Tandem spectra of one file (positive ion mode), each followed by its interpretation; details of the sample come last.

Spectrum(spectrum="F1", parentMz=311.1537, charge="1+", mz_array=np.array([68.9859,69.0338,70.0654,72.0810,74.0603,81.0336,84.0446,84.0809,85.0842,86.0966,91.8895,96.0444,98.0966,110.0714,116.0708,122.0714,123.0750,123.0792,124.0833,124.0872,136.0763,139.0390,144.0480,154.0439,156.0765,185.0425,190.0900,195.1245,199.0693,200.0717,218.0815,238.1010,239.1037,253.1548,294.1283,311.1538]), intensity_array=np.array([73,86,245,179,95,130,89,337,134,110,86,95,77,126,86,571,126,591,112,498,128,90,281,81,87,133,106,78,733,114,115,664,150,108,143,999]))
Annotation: Neutral losses: NH3 to 294.1283. Small ions: 156.0765 C6H10N3O2+, 136.0763 C8H10NO+, 124.0872 C6H10N3+, 122.0714 C6H8N3+, 116.0708 C5H10NO2+, 110.0714 C5H8N3+, 98.0966 C6H12N+, 96.0444 C5H6NO+, 86.0966 C5H12N+, 84.0809 C5H10N+, 84.0446 C4H6NO+, 81.0336 C5H5O+, 74.0603 C3H8NO+, 72.0810 C4H10N+, 70.0654 C4H8N+, 69.0338 C4H5O+. Possible markers: 136.0763 (tyrosine immonium), 110.0714 (histidine immonium), 84.0809 (lysine or pipecolate immonium). Formula: undetermined. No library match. Eluted at 0.7 min.

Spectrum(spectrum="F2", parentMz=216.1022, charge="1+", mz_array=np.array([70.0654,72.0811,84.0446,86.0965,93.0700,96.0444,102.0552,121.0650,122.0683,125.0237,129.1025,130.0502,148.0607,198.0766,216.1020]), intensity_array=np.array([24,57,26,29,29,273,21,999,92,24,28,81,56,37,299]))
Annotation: Best ion formula, uncertain: C13H14NO2+. Confidence 0.62. Eluted at 0.7 min.
Peak formulas, by exact mass: 96.0444 C5H6NO+; 121.0650 C8H9O+ (C5H5NO lost); 216.1020 C13H14NO2+ (precursor)

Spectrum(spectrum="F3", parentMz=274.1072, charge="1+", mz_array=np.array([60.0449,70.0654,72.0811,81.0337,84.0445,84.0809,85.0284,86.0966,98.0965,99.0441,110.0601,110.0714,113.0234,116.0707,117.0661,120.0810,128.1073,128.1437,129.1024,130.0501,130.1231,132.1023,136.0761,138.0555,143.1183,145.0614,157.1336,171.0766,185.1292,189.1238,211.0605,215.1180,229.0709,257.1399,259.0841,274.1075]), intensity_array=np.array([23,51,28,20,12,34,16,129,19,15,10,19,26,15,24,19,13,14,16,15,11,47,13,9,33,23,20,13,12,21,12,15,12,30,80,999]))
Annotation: Best ion formula, uncertain: C15H16NO4+. This scan alone may not settle the call. Eluted at 0.7 min.

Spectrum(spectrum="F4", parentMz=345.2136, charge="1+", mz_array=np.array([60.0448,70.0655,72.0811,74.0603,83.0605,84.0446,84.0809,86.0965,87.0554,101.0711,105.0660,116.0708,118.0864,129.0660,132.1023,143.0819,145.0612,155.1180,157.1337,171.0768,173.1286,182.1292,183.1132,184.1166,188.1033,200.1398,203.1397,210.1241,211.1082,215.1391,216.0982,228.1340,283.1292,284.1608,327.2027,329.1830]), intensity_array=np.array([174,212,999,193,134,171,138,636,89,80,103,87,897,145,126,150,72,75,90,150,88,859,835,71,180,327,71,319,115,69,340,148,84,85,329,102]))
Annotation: [M+H]+ of C15H28N4O5; a weak lead is Gln-Val-Val, CC(C)C(NC(=O)C(NC(=O)C(N)CCC(N)=O)C(C)C)C(=O)O or something close to it. Confidence 0.51. Eluted at 0.7 min.
Peak formulas, by exact mass: 60.0448 C2H6NO+; 70.0655 C4H8N+; 72.0811 C4H10N+; 74.0603 C3H8NO+; 83.0605 C4H7N2+; 84.0446 C4H6NO+; 84.0809 C5H10N+; 86.0965 C5H12N+; 87.0554 C3H7N2O+; 101.0711 C4H9N2O+; 105.0660 C3H9N2O2+; 116.0708 C5H10NO2+; 118.0864 C5H12NO2+; 129.0660 C5H9N2O2+; 132.1023 C6H14NO2+; 143.0819 C6H11N2O2+; 145.0612 C5H9N2O3+; 155.1180 C8H15N2O+; 157.1337 C8H17N2O+; 171.0768 C7H11N2O3+; 173.1286 C8H17N2O2+; 182.1292 C9H16N3O+; 183.1132 C9H15N2O2+; 188.1033 C7H14N3O3+; 200.1398 C9H18N3O2+; 203.1397 C9H19N2O3+; 210.1241 C10H16N3O2+; 211.1082 C10H15N2O3+; 215.1391 C10H19N2O3+; 216.0982 C8H14N3O4+; 228.1340 C10H18N3O3+; 284.1608 C13H22N3O4+ (C2H7NO lost); 327.2027 C15H27N4O4+ (H2O lost); 329.1830 C14H25N4O5+ (CH4 lost)
Candidates for C15H28N4O5 [M+H]+, with the chance of each: Gln-Val-Val, CC(C)C(NC(=O)C(NC(=O)C(N)CCC(N)=O)C(C)C)C(=O)O: 0.39; none of these: 0.61

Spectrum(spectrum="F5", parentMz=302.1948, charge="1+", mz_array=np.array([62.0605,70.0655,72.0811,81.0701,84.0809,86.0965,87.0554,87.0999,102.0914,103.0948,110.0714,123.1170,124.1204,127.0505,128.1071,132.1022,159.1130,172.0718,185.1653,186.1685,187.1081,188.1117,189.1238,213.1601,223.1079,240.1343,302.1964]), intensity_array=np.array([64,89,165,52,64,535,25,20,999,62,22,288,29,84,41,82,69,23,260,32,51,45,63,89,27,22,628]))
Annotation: Best ion formula, uncertain: C15H28NO5+. Confidence 0.74. Eluted at 0.7 min.
Peak formulas, by exact mass: 62.0605 C2H8NO+; 70.0655 C4H8N+; 72.0811 C4H10N+; 81.0701 C6H9+; 84.0809 C5H10N+; 86.0965 C5H12N+; 102.0914 C5H12NO+; 123.1170 C9H15+; 128.1071 C7H14NO+; 132.1022 C6H14NO2+; 302.1964 C15H28NO5+ (precursor)
Candidates for C15H27NO5 [M+H]+, with the chance of each: CC1(C)CC(OC(=O)CCC(=O)O)CC(C)(C)N1CCO: 0.18; CCON1C(C)(C)CC(OC(=O)CCC(=O)O)CC1(C)C: 0.05; none of these: 0.77

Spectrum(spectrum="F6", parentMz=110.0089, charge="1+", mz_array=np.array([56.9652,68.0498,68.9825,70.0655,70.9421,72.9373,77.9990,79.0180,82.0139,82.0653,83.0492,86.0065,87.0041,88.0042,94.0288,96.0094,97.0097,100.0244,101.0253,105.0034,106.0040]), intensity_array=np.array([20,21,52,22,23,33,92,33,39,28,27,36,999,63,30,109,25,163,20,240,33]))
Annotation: Reads as magnesium adduct ion (MgC3H4NO2+). Confidence 0.94. Eluted at 0.7 min.

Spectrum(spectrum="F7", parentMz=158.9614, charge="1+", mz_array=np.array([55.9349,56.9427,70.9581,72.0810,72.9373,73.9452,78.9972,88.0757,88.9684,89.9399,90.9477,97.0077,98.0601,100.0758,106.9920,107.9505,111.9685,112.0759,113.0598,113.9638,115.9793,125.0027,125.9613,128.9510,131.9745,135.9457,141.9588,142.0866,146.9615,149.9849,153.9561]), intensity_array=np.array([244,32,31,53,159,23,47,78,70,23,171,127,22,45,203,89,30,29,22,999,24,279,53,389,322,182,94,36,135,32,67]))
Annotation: Likely inorganic or metal-containing ion. Confidence 0.80. Eluted at 0.7 min.

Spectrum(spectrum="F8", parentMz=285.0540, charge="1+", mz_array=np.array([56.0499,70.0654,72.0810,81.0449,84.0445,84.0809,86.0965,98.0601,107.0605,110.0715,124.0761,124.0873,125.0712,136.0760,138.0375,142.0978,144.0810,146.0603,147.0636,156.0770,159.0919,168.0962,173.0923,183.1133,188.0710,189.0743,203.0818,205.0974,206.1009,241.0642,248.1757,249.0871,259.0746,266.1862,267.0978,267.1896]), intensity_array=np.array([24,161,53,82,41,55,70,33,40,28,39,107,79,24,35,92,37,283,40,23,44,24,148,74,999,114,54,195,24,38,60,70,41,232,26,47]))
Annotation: Likely 3-(1H-indol-3-yl)-2-(sulfoamino)propanoic acid, O=C(O)C(Cc1c[nH]c2ccccc12)NS(=O)(=O)O (C11H12N2O5S, [M+H]+). This scan alone may not settle the call. Confidence 0.70. Eluted at 0.7 min.
Peak formulas, by exact mass: 70.0654 C4H8N+; 81.0449 C4H5N2+; 84.0445 C4H6NO+; 84.0809 C5H10N+; 125.0712 C6H9N2O+; 146.0603 C9H8NO+; 159.0919 C10H11N2+ tryptophan immonium; 188.0710 C11H10NO2+ (*C(Cc1c[nH]c2ccccc12)C(=O)O); 203.0818 C11H11N2O2+ (*NC(Cc1c[nH]c2ccccc12)C(=O)O); 205.0974 C11H13N2O2+ (*NC(Cc1c[nH]c2ccccc12)C(=O)O)
Candidates for C11H12N2O5S [M+H]+, with the chance of each: 3-(1H-indol-3-yl)-2-(sulfoamino)propanoic acid, O=C(O)C(Cc1c[nH]c2ccccc12)NS(=O)(=O)O: 0.70; none of these: 0.30
